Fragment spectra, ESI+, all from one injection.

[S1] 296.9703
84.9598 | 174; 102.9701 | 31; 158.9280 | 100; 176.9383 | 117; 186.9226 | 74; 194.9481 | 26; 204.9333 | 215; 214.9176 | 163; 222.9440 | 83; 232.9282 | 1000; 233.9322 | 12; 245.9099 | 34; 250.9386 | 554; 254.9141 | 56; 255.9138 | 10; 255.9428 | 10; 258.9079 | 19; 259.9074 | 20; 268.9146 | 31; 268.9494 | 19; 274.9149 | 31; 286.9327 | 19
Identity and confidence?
Likely inorganic or metal-containing ion. It comes off at 168 s.

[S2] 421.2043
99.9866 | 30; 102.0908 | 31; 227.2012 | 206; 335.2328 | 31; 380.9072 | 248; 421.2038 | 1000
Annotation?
Best ion formula, uncertain: C17H34NaO10+. This ion alone may not settle the call. It comes off at 168 s.

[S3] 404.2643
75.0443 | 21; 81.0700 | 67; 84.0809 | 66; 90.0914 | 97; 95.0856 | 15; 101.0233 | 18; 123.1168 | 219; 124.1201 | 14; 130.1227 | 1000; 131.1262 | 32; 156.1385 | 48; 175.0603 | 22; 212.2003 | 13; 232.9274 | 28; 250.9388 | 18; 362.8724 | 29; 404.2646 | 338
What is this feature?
Best ion formula, uncertain: C20H38NO7+. It comes off at 168 s.
Assigned peaks: 404.2646 = C20H38NO7+ (precursor) | 156.1385 = C9H18NO+ | 130.1227 = C7H16NO+ | 123.1168 = C9H15+ | 90.0914 = C4H12NO+ | 84.0809 = C5H10N+ | 81.0700 = C6H9+

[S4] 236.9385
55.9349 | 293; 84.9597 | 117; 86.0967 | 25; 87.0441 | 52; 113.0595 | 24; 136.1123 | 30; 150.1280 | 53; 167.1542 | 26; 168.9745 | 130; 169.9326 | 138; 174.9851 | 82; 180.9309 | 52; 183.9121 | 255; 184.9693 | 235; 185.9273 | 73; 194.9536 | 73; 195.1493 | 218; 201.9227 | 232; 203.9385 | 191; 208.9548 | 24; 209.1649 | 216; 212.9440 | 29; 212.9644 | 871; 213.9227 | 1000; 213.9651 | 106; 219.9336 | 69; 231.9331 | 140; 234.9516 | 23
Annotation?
Likely inorganic or metal-containing ion. It comes off at 168 s.

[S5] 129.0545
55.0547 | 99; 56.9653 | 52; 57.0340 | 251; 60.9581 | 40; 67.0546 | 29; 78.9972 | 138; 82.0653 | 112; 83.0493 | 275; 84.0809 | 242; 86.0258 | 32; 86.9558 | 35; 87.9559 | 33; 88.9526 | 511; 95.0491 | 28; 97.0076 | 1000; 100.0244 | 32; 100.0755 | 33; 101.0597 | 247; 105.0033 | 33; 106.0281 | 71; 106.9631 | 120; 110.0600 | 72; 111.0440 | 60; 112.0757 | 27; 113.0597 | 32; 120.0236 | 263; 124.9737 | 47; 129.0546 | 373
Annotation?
Losses from the precursor: CO to 101.0597, CH2O2 to 83.0493. By mass alone: 111.0440 C6H7O2+, 101.0597 C5H9O2+, 83.0493 C5H7O+, 57.0340 C3H5O+, 55.0547 C4H7+. It comes off at 169 s.

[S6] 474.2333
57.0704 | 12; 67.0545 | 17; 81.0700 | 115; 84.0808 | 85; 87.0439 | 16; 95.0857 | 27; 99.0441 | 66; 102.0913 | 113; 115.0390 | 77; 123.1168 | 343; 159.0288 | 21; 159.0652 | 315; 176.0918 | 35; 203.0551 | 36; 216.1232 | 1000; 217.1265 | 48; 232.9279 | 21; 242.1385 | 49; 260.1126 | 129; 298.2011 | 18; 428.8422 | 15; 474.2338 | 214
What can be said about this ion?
Best ion formula, uncertain: C22H36NO10+. It comes off at 169 s.
Assigned peaks: 474.2338 = C22H36NO10+ (precursor) | 260.1126 = C11H18NO6+ | 242.1385 = C12H20NO4+ | 216.1232 = C10H18NO4+ | 159.0652 = C7H11O4+ | 123.1168 = C9H15+ | 115.0390 = C5H7O3+ | 102.0913 = C5H12NO+ | 99.0441 = C5H7O2+ | 84.0808 = C5H10N+ | 81.0700 = C6H9+

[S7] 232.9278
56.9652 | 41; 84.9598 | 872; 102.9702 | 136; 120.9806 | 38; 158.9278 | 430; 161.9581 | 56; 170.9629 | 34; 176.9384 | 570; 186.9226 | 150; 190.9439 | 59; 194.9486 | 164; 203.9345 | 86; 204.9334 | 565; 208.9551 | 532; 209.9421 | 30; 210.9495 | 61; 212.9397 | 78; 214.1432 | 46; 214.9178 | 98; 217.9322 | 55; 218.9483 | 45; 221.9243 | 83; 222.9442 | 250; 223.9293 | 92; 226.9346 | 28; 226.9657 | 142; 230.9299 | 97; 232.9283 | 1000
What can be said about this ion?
Likely inorganic or metal-containing ion. It comes off at 170 s.

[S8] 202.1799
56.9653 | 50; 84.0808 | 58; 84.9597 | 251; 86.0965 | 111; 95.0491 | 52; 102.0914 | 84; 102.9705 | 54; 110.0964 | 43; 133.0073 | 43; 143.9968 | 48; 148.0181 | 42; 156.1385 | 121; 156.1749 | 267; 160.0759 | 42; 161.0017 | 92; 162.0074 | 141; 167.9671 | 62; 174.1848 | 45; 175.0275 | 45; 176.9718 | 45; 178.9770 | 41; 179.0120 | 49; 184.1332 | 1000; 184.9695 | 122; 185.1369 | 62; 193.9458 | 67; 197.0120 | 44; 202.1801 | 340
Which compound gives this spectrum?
Ion C11H24NO2+, likely [M+H]+ of C11H23NO2; structure open. Much of the strong signal is not assigned to this ion. It comes off at 170 s.

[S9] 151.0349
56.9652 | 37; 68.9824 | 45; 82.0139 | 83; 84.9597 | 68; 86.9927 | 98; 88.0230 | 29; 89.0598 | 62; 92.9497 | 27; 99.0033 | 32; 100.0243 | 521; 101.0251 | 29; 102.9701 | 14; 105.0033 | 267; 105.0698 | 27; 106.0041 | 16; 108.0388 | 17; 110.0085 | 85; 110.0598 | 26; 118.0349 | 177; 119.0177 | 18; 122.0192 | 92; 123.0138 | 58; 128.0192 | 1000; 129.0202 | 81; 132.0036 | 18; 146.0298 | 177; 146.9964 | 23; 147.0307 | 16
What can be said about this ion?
Reads as magnesium adduct ion (MgC5H7N2O2+). A better scan would help confirm this. It comes off at 171 s.

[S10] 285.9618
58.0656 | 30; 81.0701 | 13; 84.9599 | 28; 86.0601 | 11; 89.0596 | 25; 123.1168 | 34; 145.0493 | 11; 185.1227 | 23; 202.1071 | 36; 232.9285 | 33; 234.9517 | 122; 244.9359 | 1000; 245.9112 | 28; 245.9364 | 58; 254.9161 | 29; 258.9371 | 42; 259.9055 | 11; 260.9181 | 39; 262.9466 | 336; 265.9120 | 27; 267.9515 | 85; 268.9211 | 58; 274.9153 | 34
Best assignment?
Likely inorganic or metal-containing ion. It comes off at 171 s.

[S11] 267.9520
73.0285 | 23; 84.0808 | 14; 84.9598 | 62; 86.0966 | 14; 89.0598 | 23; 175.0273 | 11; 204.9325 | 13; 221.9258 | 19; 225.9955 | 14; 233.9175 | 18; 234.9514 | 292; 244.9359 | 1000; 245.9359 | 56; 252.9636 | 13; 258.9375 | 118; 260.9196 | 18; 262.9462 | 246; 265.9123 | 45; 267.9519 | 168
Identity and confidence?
Likely inorganic or metal-containing ion. It comes off at 172 s.

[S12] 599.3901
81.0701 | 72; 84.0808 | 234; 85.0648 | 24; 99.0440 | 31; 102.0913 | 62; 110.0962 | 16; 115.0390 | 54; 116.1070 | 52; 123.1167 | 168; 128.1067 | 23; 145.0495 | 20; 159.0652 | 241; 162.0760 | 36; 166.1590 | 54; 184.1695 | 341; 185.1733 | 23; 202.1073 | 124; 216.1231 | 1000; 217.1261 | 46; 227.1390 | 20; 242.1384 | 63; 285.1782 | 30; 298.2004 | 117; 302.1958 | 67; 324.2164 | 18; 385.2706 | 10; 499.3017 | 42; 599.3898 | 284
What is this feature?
Best ion formula, uncertain: C31H55N2O9+. It comes off at 173 s.
Assigned peaks: 599.3898 = C31H55N2O9+ (precursor) | 499.3017 = C25H43N2O8+ | 302.1958 = C15H28NO5+ | 298.2004 = C16H28NO4+ | 242.1384 = C12H20NO4+ | 216.1231 = C10H18NO4+ | 202.1073 = C9H16NO4+ | 184.1695 = C11H22NO+ | 166.1590 = C11H20N+ | 159.0652 = C7H11O4+ | 123.1167 = C9H15+ | 116.1070 = C6H14NO+ | 115.0390 = C5H7O3+ | 102.0913 = C5H12NO+ | 84.0808 = C5H10N+ | 81.0701 = C6H9+

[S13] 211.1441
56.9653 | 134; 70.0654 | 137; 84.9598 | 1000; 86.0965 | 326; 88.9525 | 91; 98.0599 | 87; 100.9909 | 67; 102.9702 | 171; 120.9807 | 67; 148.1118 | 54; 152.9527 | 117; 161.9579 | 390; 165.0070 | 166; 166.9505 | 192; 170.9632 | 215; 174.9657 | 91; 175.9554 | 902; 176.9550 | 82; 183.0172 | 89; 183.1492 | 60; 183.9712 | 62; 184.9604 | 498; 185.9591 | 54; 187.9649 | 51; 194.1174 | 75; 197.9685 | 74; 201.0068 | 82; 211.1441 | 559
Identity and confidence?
Best ion formula, uncertain: C11H19N2O2+. This ion alone may not settle the call. Much of the strong signal is not assigned to this ion. It comes off at 173 s.

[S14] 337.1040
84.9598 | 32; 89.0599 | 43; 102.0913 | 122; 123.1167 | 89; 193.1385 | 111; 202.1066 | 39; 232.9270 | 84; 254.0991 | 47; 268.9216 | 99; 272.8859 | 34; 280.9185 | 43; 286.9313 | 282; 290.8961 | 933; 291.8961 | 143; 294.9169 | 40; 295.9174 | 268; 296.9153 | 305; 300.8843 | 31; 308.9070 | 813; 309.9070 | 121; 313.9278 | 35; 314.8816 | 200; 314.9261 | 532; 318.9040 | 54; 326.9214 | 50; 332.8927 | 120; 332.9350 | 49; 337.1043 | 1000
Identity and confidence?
By mass alone: 123.1167 C9H15+, 102.0913 C5H12NO+. It comes off at 173 s.

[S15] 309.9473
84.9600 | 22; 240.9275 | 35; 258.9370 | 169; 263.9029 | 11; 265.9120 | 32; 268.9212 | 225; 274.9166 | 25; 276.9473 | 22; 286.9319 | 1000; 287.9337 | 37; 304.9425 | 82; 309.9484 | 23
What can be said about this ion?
Likely inorganic or metal-containing ion. It comes off at 174 s.

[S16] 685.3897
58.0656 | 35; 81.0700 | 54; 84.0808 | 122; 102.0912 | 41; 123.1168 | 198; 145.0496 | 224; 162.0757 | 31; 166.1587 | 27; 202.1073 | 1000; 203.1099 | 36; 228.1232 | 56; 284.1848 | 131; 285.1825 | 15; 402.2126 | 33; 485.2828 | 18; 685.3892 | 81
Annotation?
Best ion formula, uncertain: C34H57N2O12+. It comes off at 174 s.
Assigned peaks: 685.3892 = C34H57N2O12+ (precursor) | 284.1848 = C15H26NO4+ | 228.1232 = C11H18NO4+ | 202.1073 = C9H16NO4+ | 145.0496 = C6H9O4+ | 123.1168 = C9H15+ | 102.0912 = C5H12NO+ | 84.0808 = C5H10N+ | 81.0700 = C6H9+
Ranked candidates for C34H56N2O12 [M+H]+: CC1(C)CC(OC(=O)CCC(=O)OC2CC(C)(C)N(CCOC(=O)CCC(=O)O)C(C)(C)C2)CC(C)(C)N1CCOC(=O)CCC(=O)O (in silico): 0.19 | something else: 0.81

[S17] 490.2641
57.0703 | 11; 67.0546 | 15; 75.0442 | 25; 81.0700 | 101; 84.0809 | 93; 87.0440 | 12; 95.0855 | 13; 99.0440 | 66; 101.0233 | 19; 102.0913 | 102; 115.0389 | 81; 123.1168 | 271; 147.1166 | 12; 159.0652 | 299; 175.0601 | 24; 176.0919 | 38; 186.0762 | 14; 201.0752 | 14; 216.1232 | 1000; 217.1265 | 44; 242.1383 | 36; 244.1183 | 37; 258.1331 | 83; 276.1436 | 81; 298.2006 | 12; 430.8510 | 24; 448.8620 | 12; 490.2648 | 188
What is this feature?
Ranked ion formulas (unconfirmed): C23H40NO10+ (94% of fragment height). If C23H40NO10+: main product ions: 276.1436 C12H22NO6+, 258.1331 C12H20NO5+, 216.1232 C10H18NO4+, 159.0652 C7H11O4+, 123.1168 C9H15+, 115.0389 C5H7O3+, 99.0440 C5H7O2+, 81.0700 C6H9+. It comes off at 175 s.

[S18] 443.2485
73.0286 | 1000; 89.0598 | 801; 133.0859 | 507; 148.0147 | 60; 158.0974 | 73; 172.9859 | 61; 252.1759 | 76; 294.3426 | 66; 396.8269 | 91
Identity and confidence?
Ion C19H39O11+, likely [M+H]+ of C19H38O11; structure open. It comes off at 176 s.
Assigned peaks: 133.0859 = C6H13O3+ | 89.0598 = C4H9O2+ | 73.0286 = C3H5O2+
Ranked candidates for C19H38O11 [M+H]+: O=COCCOCCOCCOCCOCCOCCOCCOCCOCCO (in silico): 0.17 | O=C(O)CCOCCOCCOCCOCCOCCOCCOCCOCCO: 0.05 | something else: 0.78

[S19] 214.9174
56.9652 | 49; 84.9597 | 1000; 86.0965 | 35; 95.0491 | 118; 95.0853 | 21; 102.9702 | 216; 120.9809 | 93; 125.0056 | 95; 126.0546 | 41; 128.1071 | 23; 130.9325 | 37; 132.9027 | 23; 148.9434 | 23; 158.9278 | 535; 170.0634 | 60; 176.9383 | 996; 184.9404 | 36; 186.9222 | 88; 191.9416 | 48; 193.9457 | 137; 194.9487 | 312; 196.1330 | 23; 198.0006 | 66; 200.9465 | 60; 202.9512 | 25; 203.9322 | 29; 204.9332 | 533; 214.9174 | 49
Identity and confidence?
Likely inorganic or metal-containing ion. It comes off at 177 s.

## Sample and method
MS platform: Q Exactive
Study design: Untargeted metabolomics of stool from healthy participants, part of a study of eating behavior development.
Method: C18 RP-UHPLC, Q Exactive, positive mode
Run type: blank
Data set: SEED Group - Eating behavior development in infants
